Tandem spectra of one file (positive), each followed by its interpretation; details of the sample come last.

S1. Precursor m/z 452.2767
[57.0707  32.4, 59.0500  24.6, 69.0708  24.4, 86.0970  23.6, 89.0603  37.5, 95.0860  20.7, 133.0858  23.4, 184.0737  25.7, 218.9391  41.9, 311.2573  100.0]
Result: Composition C21H43NO7P+; not identified further. Likely class: Glycerophospholipids. tR 2233 s.
Peak assignments: 57.0707: C4H9+ | 59.0500: C3H7O+ | 69.0708: C5H9+ | 86.0970: C5H12N+ | 89.0603: C4H9O2+ | 95.0860: C7H11+ | 133.0858: C6H13O3+ | 184.0737: C5H15NO4P+

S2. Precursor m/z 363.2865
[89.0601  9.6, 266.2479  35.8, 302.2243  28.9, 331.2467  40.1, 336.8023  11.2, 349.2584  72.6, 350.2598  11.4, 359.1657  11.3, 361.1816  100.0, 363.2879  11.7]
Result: Fragments with one fitting formula: 89.0601 C4H9O2+. tR 2209 s.

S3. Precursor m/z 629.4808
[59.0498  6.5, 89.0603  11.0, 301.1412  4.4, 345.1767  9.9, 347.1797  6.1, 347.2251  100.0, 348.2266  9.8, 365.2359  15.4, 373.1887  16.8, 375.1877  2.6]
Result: Fragments with one fitting formula: 89.0603 C4H9O2+, 59.0498 C3H7O+. tR 2217 s.

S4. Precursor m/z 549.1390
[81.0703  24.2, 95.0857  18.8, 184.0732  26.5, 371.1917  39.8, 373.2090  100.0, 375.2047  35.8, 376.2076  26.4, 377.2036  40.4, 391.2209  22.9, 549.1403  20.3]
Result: Fragments with one fitting formula: 95.0857 C7H11+, 81.0703 C6H9+. tR 2421 s.

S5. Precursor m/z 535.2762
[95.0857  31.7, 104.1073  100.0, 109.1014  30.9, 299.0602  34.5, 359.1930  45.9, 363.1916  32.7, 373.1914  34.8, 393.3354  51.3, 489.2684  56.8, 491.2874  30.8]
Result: Mass differences fit CO2 to 491.2874. Fragments with one fitting formula: 109.1014 C8H13+, 104.1073 C5H14NO+, 95.0857 C7H11+. Often a marker: 104.1073 (choline); isomers are possible. tR 2220 s.

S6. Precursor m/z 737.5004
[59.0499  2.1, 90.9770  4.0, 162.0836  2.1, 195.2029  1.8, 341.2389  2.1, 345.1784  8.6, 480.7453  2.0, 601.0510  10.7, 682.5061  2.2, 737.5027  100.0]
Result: Fragments with one fitting formula: 59.0499 C3H7O+. tR 2340 s.

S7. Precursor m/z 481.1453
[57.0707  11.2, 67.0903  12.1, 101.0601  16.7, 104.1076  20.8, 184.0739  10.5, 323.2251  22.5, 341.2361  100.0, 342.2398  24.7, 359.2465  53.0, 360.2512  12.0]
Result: Fragments with one fitting formula: 104.1076 C5H14NO+, 101.0601 C5H9O2+. Often a marker: 104.1076 (choline); isomers are possible. tR 2347 s.

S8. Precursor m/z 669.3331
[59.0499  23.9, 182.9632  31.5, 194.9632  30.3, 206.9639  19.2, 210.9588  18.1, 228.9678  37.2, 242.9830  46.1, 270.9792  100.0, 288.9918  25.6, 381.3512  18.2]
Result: Fragments with one fitting formula: 59.0499 C3H7O+. tR 2471 s.

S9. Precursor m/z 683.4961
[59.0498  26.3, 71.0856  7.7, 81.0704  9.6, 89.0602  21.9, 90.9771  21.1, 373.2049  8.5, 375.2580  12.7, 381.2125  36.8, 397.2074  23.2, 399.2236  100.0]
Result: Fragments with one fitting formula: 89.0602 C4H9O2+, 81.0704 C6H9+, 71.0856 C5H11+, 59.0498 C3H7O+. Often a marker: 89.0602 (polyethylene glycol unit); isomers are possible. tR 2489 s.

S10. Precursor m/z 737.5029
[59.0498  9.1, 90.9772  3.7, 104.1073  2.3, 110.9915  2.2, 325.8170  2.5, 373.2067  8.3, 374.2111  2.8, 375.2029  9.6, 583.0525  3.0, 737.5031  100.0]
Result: Fragments with one fitting formula: 104.1073 C5H14NO+, 59.0498 C3H7O+. Often a marker: 104.1073 (choline); isomers are possible. tR 2388 s.

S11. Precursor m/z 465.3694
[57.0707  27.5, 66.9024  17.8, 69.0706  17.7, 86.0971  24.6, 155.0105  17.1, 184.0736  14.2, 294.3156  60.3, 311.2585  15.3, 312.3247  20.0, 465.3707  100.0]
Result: Fragments with one fitting formula: 86.0971 C5H12N+, 69.0706 C5H9+. tR 2426 s.

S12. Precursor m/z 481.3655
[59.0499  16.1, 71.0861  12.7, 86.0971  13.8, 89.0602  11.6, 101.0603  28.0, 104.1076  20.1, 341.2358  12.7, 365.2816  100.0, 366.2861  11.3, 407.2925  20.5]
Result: Fragments with one fitting formula: 104.1076 C5H14NO+, 101.0603 C5H9O2+, 89.0602 C4H9O2+, 86.0971 C5H12N+, 71.0861 C5H11+, 59.0499 C3H7O+. Often a marker: 104.1076 (choline); isomers are possible. tR 2566 s.

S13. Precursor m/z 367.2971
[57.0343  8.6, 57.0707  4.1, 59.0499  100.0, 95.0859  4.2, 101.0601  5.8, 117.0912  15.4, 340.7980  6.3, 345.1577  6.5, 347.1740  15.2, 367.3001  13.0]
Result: Fragments with one fitting formula: 117.0912 C6H13O2+, 101.0601 C5H9O2+, 57.0343 C3H5O+. tR 2347 s.

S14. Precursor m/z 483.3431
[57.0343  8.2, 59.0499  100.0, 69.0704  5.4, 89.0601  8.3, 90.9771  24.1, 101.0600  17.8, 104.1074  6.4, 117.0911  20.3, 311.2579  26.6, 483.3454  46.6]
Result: Tentative composition C29H48NaO4+. The call may need more than this one scan. tR 2327 s.
Peak assignments: 57.0343: C3H5O+ | 59.0499: C3H7O+ | 69.0704: C5H9+ | 101.0600: C5H9O2+ | 117.0911: C6H13O2+ | 311.2579: C19H35O3+ | 483.3454: precursor

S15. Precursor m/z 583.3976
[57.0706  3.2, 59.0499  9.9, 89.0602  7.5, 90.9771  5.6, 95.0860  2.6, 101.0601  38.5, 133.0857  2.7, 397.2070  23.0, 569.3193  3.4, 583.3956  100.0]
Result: Fragments with one fitting formula: 101.0601 C5H9O2+, 95.0860 C7H11+, 89.0602 C4H9O2+, 59.0499 C3H7O+, 57.0706 C4H9+. Often a marker: 89.0602 (polyethylene glycol unit); isomers are possible. tR 2316 s.

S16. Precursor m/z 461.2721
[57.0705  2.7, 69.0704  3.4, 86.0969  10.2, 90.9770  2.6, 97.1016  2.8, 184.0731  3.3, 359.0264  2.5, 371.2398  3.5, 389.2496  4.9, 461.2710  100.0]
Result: Fragments with one fitting formula: 97.1016 C7H13+, 86.0969 C5H12N+, 69.0704 C5H9+, 57.0705 C4H9+. tR 2546 s.

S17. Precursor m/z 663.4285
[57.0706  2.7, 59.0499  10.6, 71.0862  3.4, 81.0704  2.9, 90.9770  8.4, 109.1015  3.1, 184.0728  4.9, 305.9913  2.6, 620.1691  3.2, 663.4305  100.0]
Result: Fragments with one fitting formula: 109.1015 C8H13+, 81.0704 C6H9+, 71.0862 C5H11+, 59.0499 C3H7O+, 57.0706 C4H9+. tR 2557 s.

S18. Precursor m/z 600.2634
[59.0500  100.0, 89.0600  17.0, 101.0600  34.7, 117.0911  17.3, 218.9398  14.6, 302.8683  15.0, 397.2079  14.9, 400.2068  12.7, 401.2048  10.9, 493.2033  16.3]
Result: Fragments with one fitting formula: 117.0911 C6H13O2+, 101.0600 C5H9O2+, 89.0600 C4H9O2+. Often a marker: 89.0600 (polyethylene glycol unit); isomers are possible. tR 2466 s.

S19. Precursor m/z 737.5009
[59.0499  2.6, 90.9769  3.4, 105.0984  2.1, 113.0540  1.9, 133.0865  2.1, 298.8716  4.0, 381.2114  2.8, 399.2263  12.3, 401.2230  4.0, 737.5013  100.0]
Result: Fragments with one fitting formula: 133.0865 C6H13O3+, 59.0499 C3H7O+. Often a marker: 133.0865 (polyethylene glycol unit); isomers are possible. tR 2266 s.

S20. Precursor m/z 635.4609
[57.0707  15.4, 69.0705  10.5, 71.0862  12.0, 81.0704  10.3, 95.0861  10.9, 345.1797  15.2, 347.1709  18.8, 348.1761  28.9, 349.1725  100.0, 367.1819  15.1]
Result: Fragments with one fitting formula: 95.0861 C7H11+, 81.0704 C6H9+, 71.0862 C5H11+, 69.0705 C5H9+. tR 2329 s.

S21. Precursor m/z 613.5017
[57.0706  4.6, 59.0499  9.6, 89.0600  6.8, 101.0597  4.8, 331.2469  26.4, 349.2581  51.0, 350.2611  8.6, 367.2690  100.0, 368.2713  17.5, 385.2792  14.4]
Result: Fragments with one fitting formula: 89.0600 C4H9O2+, 59.0499 C3H7O+. tR 2211 s.

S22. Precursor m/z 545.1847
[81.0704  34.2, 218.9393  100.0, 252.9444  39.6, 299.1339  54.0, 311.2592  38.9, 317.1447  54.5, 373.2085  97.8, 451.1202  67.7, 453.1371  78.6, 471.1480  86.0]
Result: Fragments with one fitting formula: 81.0704 C6H9+. tR 2377 s.

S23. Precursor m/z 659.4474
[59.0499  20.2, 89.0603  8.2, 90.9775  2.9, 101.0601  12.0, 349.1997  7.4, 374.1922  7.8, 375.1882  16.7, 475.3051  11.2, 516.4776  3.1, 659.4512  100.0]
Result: Fragments with one fitting formula: 101.0601 C5H9O2+, 89.0603 C4H9O2+. Often a marker: 89.0603 (polyethylene glycol unit); isomers are possible. tR 2349 s.

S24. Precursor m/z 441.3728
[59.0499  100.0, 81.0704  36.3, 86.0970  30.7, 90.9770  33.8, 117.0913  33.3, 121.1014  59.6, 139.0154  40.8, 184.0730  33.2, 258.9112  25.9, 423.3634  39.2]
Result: Mass differences fit H2O to 423.3634. Fragments with one fitting formula: 121.1014 C9H13+, 117.0913 C6H13O2+, 86.0970 C5H12N+, 81.0704 C6H9+, 59.0499 C3H7O+. tR 2242 s.

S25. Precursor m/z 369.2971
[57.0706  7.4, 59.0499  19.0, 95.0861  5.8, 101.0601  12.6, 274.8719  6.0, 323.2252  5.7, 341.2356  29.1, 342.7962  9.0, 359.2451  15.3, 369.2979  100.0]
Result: Fragments with one fitting formula: 101.0601 C5H9O2+, 95.0861 C7H11+, 59.0499 C3H7O+, 57.0706 C4H9+. tR 2407 s.

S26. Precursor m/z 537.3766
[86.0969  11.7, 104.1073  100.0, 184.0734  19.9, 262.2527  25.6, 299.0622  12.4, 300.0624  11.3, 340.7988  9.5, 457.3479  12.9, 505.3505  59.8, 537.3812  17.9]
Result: Fragments with one fitting formula: 104.1073 C5H14NO+, 86.0969 C5H12N+. Often a marker: 104.1073 (choline); isomers are possible. tR 2243 s.

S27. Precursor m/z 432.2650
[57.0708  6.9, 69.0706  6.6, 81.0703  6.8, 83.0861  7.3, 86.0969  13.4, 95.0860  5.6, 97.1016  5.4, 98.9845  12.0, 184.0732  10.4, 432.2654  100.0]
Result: Fragments with one fitting formula: 97.1016 C7H13+, 95.0860 C7H11+, 86.0969 C5H12N+, 83.0861 C6H11+, 81.0703 C6H9+, 69.0706 C5H9+. tR 2407 s.

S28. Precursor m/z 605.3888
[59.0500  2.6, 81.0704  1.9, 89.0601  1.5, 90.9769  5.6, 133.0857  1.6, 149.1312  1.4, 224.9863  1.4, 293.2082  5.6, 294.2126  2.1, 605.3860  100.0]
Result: Fragments with one fitting formula: 89.0601 C4H9O2+, 81.0704 C6H9+. Often a marker: 89.0601 (polyethylene glycol unit); isomers are possible. tR 2555 s.

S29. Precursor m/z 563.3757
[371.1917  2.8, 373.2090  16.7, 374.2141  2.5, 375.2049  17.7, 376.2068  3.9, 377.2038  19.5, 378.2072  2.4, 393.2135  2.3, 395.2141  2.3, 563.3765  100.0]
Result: Composition C27H56NaO10+; not identified further. This ion alone may not settle the call. tR 2384 s.

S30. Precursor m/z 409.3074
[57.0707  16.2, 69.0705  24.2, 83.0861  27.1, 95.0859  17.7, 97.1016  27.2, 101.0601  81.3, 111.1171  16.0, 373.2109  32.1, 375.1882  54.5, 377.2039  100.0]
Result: Fragments with one fitting formula: 111.1171 C8H15+, 101.0601 C5H9O2+, 97.1016 C7H13+, 95.0859 C7H11+, 83.0861 C6H11+, 69.0705 C5H9+. tR 2383 s.

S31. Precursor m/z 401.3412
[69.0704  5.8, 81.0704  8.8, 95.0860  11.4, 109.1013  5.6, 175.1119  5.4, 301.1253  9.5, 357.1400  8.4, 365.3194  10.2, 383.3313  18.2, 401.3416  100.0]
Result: [M+H]+ of C27H44O2; probably 7-Oxocholesterol, CC(C)CCCC(C)C1CCC2C3C(=O)C=C4CC(O)CCC4(C)C3CCC12C or a near isomer. tR 2240 s.
Peak assignments: 69.0704: C5H9+ | 81.0704: C6H9+ | 95.0860: C7H11+ | 109.1013: C8H13+ | 175.1119: C12H15O+ | 383.3313: C27H43O+ | 401.3416: precursor
Structure candidates for C27H44O2 [M+H]+, most likely first: 7-Oxocholesterol, CC(C)CCCC(C)C1CCC2C3C(=O)C=C4CC(O)CCC4(C)C3CCC12C, p=0.37 | 5.alpha.Cholest-7-ene-3.beta.ol-6-one, CC(C)CCCC(C)C1CCC2C3=CC(=O)C4CC(O)CCC4(C)C3CCC21C, p=0.12 | 7-Dehydrocholesterol 5,6-oxide, CC(C)CCCC(C)C1CCC2C3=CC4OC45CC(O)CCC5(C)C3CCC21C, p=0.12 | C=C1CC(O)C(O)CC1=CC=C1CCCC2(C)C1CCC2C(C)CCCC(C)C, p=0.05 | CC(C)CCCC(C)C1CCC2C3CC4=C5C(O4)C(O)CCC5(C)C3CCC12C, p=0.05 | something else, p=0.29

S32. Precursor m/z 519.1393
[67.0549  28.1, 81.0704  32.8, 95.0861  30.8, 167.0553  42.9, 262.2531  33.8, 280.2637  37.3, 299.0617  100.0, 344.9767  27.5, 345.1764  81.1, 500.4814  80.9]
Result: Reads as metal adduct ion. tR 2350 s.

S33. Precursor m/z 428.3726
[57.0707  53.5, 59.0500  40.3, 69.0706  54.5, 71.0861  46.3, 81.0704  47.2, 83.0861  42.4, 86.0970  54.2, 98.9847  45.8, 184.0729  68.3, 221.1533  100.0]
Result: Fragments with one fitting formula: 86.0970 C5H12N+, 83.0861 C6H11+, 81.0704 C6H9+, 71.0861 C5H11+, 69.0706 C5H9+. tR 2212 s.

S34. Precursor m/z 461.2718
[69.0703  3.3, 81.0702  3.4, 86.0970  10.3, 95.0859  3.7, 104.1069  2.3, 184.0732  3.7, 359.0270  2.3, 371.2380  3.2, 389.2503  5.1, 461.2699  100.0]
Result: Fragments with one fitting formula: 104.1069 C5H14NO+, 95.0859 C7H11+, 86.0970 C5H12N+, 81.0702 C6H9+, 69.0703 C5H9+. Often a marker: 104.1069 (choline); isomers are possible. tR 2463 s.

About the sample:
Organism or sample type: Bathymodiolus azoricus
MS platform: Q Exactive
Preparation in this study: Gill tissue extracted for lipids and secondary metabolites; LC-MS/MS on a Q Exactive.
Material: gill tissue
Dataset: Bathymodiolus comp
Tags: metabolomics
Repository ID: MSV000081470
